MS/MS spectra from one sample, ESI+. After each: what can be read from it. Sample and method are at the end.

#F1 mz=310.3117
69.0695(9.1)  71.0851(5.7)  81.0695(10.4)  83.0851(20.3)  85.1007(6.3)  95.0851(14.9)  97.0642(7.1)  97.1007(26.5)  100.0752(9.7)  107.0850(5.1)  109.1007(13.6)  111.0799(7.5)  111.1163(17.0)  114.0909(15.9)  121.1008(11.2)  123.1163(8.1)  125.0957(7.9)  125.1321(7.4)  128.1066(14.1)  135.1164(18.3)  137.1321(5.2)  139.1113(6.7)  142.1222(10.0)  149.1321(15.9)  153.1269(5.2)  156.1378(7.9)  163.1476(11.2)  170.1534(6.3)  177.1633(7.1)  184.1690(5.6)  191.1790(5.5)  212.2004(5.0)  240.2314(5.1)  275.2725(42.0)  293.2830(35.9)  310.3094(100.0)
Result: Small ions: 170.1534 C10H20NO+, 156.1378 C9H18NO+, 153.1269 C10H17O+, 142.1222 C8H16NO+, 139.1113 C9H15O+, 137.1321 C10H17+, 128.1066 C7H14NO+, 125.1321 C9H17+, 125.0957 C8H13O+, 123.1163 C9H15+, 114.0909 C6H12NO+, 111.1163 C8H15+, 111.0799 C7H11O+, 109.1007 C8H13+, 107.0850 C8H11+, 100.0752 C5H10NO+, 97.1007 C7H13+, 97.0642 C6H9O+, 95.0851 C7H11+, 85.1007 C6H13+, 83.0851 C6H11+, 81.0695 C6H9+, 71.0851 C5H11+, 69.0695 C5H9+. Formula: undetermined. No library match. It comes off at 11.0 min.

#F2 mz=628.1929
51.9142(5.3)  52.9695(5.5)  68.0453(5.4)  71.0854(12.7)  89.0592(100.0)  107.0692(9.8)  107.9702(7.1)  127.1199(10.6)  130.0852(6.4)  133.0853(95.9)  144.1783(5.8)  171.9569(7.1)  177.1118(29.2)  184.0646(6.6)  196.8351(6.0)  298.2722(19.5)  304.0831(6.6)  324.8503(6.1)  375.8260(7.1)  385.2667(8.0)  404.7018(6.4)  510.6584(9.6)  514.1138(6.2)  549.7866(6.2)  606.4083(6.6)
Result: Small ions: 133.0853 C6H13O3+, 89.0592 C4H9O2+, 71.0854 C5H11+. Possible markers: 133.0853 (polyethylene glycol unit), 89.0592 (polyethylene glycol unit). Formula: undetermined. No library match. It comes off at 11.0 min.

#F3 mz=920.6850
83.0853(7.1)(C6H11+)  85.1007(30.7)(C6H13+)  87.0440(16.4)(C4H7O2+)  89.0592(100.0)(C4H9O2+)  93.0363(6.5)  95.0153(53.1)  96.0143(6.7)  97.0121(7.0)(CH5O5+)  97.1007(6.6)(C7H13+)  107.0701(5.7)(C4H11O3+)  117.0735(6.8)  117.0903(19.9)(C6H13O2+)  118.0320(13.2)  130.0066(5.8)  131.0692(9.9)(C6H11O3+)  131.0880(12.5)  133.0856(80.6)(C6H13O3+)  134.0895(6.2)  138.1423(6.2)  177.1115(20.4)(C8H17O4+)  293.0643(6.0)(C14H13O7+)  313.2918(16.3)  314.2925(12.0)  331.3012(58.7)  332.3018(33.3)  333.3002(27.1)  333.7362(5.9)  357.3178(17.6)  358.3205(14.2)(C25H42O+•)  359.3199(11.0)  389.3313(5.9)  468.0087(6.1)  863.2463(6.3)  878.8723(10.9)
Result: [M+NH4]+ of C46H94O16; a weak lead is CCCCCCCCCCCCCCCCOCCOCCOCCOCCOCCOCCOCCOCCOCCOCCOCCOCCOCCOCCOCCO or something close to it. Class: Organooxygen compounds. A better scan would help confirm this. (p = 0.51). It comes off at 11.0 min.
Structure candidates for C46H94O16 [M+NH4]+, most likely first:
  0.30 CCCCCCCCCCCCCCCCOCCOCCOCCOCCOCCOCCOCCOCCOCCOCCOCCOCCOCCOCCOCCO
  0.70 something else

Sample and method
Source given for the study: environmental samples
Acquired on: LTQ Orbitrap Elite
Study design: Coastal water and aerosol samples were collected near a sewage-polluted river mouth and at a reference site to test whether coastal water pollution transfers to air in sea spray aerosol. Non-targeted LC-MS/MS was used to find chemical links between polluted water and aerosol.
Sample metadata: material: sea spray aerosol on filter
Title: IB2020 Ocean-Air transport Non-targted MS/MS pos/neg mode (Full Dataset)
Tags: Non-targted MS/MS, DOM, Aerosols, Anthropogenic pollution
